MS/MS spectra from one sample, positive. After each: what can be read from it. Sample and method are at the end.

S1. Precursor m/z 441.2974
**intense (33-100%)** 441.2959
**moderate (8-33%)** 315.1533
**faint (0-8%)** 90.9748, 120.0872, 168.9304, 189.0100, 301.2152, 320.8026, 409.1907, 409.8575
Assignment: Tentative composition C26H42NaO4+. The call may need more than this one scan.

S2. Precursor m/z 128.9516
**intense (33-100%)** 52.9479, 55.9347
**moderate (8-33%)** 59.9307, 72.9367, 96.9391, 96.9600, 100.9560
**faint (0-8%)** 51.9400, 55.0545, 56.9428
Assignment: Likely inorganic or metal-containing ion. Estimated probability 0.80.

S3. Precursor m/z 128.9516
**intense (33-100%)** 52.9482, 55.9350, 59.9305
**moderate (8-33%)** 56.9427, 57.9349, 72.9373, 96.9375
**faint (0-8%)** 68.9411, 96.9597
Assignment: Likely inorganic or metal-containing ion. Estimated probability 0.80.

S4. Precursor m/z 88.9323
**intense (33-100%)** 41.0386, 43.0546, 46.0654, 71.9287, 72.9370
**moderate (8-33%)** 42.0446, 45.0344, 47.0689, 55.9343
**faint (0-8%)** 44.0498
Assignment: Probably not a sample metabolite as such: iron adduct ion, FeHO2+. Estimated probability 0.97.

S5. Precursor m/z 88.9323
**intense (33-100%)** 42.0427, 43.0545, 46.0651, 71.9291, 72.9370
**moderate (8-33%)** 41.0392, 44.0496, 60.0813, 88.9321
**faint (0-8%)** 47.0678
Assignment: Probably not a sample metabolite as such: iron adduct ion, FeHO2+. Estimated probability 0.97.

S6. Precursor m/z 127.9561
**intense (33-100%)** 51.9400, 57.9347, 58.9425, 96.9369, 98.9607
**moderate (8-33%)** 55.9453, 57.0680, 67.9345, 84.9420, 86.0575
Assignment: Likely inorganic or metal-containing ion. Estimated probability 0.80.

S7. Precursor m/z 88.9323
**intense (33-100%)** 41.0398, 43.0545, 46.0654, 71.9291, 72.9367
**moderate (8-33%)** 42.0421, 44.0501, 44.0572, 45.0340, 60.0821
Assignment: Probably not a sample metabolite as such: iron adduct ion, FeHO2+. Estimated probability 0.97.

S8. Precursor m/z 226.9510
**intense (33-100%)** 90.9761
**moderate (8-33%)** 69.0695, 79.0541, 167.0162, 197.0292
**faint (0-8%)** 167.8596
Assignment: Unknown.

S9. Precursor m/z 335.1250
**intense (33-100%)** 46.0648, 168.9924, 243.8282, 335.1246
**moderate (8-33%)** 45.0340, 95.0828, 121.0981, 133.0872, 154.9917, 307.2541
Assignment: By mass alone: 46.0648 C2H8N+, 45.0340 C2H5O+.

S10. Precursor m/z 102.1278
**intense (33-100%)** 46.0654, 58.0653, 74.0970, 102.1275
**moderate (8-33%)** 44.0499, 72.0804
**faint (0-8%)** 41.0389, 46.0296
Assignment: Likely Triethylamine, CCN(CC)CC (C6H15N, [M+H]+). Class: Organonitrogen compounds. Estimated probability 0.80.
Fragment ions: 102.1275 C6H16N+ (precursor) | 74.0970 C4H12N+ (C2H4 lost) | 72.0804 C4H10N+ (C2H6 lost) | 58.0653 C3H8N+ (C3H8 lost) | 46.0654 C2H8N+ (C4H8 lost) | 44.0499 C2H6N+ (C4H10 lost) | 41.0389 C3H5+ (C3H11N lost)
Structure candidates for C6H15N [M+H]+, most likely first: Triethylamine, CCN(CC)CC: 80% | something else: 20%

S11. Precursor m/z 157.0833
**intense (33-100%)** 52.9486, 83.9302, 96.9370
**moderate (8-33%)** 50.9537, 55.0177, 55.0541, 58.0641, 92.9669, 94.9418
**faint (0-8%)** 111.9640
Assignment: Likely inorganic or metal-containing ion. Estimated probability 0.80.

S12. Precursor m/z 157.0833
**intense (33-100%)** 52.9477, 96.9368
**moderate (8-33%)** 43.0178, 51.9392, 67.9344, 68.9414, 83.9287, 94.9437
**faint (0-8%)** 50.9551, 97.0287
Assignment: Likely inorganic or metal-containing ion. Estimated probability 0.80.

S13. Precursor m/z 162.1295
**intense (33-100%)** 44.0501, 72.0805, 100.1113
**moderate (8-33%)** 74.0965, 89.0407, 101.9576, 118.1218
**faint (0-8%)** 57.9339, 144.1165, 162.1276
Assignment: By mass alone: 100.1113 C6H14N+, 74.0965 C4H12N+, 72.0805 C4H10N+, 44.0501 C2H6N+.

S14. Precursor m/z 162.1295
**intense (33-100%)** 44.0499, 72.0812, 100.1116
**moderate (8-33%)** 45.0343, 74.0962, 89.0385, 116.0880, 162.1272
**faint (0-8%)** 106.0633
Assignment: Precursor loses C2H6O to 116.0880. By mass alone: 100.1116 C6H14N+, 89.0385 C7H5+, 74.0962 C4H12N+, 44.0499 C2H6N+.

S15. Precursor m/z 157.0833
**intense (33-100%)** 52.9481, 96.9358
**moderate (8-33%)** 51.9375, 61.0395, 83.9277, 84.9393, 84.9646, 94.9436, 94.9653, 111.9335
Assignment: Likely inorganic or metal-containing ion. Estimated probability 0.80.

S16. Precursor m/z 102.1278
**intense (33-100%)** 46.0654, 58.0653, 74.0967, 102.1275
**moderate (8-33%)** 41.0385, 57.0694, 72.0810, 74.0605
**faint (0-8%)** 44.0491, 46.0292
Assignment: Likely Triethylamine, CCN(CC)CC (C6H15N, [M+H]+). Class: Organonitrogen compounds. Estimated probability 0.80.
Fragment ions: 102.1275 C6H16N+ (precursor) | 74.0967 C4H12N+ (C2H4 lost) | 72.0810 C4H10N+ (C2H6 lost) | 58.0653 C3H8N+ (C3H8 lost) | 57.0694 C4H9+ (C2H7N lost) | 46.0654 C2H8N+ (C4H8 lost) | 44.0491 C2H6N+ (C4H10 lost) | 41.0385 C3H5+ (C3H11N lost)
Structure candidates for C6H15N [M+H]+, most likely first: Triethylamine, CCN(CC)CC: 80% | something else: 20%

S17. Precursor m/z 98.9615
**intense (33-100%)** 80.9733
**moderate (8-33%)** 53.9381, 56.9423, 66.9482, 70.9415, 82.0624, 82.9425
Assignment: Likely inorganic or metal-containing ion. Estimated probability 0.80.

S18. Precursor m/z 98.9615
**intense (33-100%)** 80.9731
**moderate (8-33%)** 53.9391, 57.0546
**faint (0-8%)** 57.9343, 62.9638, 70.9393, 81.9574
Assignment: Likely inorganic or metal-containing ion. Estimated probability 0.80.

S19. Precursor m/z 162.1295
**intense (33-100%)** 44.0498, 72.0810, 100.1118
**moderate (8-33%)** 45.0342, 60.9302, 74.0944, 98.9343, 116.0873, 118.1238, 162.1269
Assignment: Precursor loses C2H6O to 116.0873. By mass alone: 100.1118 C6H14N+, 72.0810 C4H10N+, 44.0498 C2H6N+.

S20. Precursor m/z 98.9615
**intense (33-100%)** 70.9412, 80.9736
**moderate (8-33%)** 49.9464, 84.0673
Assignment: Likely inorganic or metal-containing ion. Estimated probability 0.80.

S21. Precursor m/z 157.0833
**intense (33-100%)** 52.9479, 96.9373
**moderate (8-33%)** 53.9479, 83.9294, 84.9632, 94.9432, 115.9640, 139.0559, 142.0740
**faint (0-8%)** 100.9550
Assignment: Likely inorganic or metal-containing ion. Estimated probability 0.80.

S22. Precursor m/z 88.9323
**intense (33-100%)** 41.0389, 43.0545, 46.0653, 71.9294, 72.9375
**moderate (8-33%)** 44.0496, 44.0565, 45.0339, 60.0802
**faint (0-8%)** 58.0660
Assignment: Probably not a sample metabolite as such: iron adduct ion, FeHO2+. Estimated probability 0.97.

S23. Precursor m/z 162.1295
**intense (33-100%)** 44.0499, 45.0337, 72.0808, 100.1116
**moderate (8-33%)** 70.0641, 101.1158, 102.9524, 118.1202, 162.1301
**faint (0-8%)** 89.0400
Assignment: By mass alone: 100.1116 C6H14N+, 72.0808 C4H10N+, 44.0499 C2H6N+.

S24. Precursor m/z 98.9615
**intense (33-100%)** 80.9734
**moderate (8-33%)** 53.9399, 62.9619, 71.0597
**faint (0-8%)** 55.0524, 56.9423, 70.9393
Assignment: Likely inorganic or metal-containing ion. Estimated probability 0.80.

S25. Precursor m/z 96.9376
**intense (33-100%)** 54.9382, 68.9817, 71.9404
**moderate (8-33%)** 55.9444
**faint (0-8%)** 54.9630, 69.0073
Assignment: Likely inorganic or metal-containing ion. Estimated probability 0.80.

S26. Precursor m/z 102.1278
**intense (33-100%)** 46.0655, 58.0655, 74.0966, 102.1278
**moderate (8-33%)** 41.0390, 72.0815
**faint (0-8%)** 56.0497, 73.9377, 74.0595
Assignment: Likely Triethylamine, CCN(CC)CC (C6H15N, [M+H]+). Class: Organonitrogen compounds. Estimated probability 0.80.
Fragment ions: 102.1278 C6H16N+ (precursor) | 74.0966 C4H12N+ (C2H4 lost) | 72.0815 C4H10N+ (C2H6 lost) | 58.0655 C3H8N+ (C3H8 lost) | 46.0655 C2H8N+ (C4H8 lost) | 41.0390 C3H5+ (C3H11N lost)
Structure candidates for C6H15N [M+H]+, most likely first: Triethylamine, CCN(CC)CC: 80% | something else: 20%

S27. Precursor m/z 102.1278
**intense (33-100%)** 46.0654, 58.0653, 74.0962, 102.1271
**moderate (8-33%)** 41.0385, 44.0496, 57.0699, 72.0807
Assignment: Likely Triethylamine, CCN(CC)CC (C6H15N, [M+H]+). Class: Organonitrogen compounds. Estimated probability 0.80.
Fragment ions: 102.1271 C6H16N+ (precursor) | 74.0962 C4H12N+ (C2H4 lost) | 72.0807 C4H10N+ (C2H6 lost) | 58.0653 C3H8N+ (C3H8 lost) | 57.0699 C4H9+ (C2H7N lost) | 46.0654 C2H8N+ (C4H8 lost) | 44.0496 C2H6N+ (C4H10 lost) | 41.0385 C3H5+ (C3H11N lost)
Structure candidates for C6H15N [M+H]+, most likely first: Triethylamine, CCN(CC)CC: 80% | something else: 20%

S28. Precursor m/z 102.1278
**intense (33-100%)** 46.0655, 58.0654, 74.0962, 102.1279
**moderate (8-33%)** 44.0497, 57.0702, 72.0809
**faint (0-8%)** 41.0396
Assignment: Likely Triethylamine, CCN(CC)CC (C6H15N, [M+H]+). Class: Organonitrogen compounds. Estimated probability 0.80.
Fragment ions: 102.1279 C6H16N+ (precursor) | 74.0962 C4H12N+ (C2H4 lost) | 72.0809 C4H10N+ (C2H6 lost) | 58.0654 C3H8N+ (C3H8 lost) | 57.0702 C4H9+ (C2H7N lost) | 46.0655 C2H8N+ (C4H8 lost) | 44.0497 C2H6N+ (C4H10 lost)
Structure candidates for C6H15N [M+H]+, most likely first: Triethylamine, CCN(CC)CC: 80% | something else: 20%

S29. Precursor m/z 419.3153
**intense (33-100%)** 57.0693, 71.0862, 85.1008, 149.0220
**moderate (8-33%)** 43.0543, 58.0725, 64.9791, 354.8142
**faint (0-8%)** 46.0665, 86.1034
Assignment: Tentative composition C26H43O4+. The call may need more than this one scan. Estimated probability 0.73.
Fragment ions: 149.0220 C8H5O3+ | 85.1008 C6H13+ | 71.0862 C5H11+ | 57.0693 C4H9+ | 43.0543 C3H7+

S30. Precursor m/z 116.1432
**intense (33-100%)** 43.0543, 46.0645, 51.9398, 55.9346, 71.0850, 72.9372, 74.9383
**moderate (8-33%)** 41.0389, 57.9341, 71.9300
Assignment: Ion C7H18N+, likely [M+H]+ of C7H17N; structure open. Some main peaks are unassigned, so the spectrum may be mixed.

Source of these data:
Species: Homo sapiens
Instrument: 6545 Q-TOF LC/MS
Dataset: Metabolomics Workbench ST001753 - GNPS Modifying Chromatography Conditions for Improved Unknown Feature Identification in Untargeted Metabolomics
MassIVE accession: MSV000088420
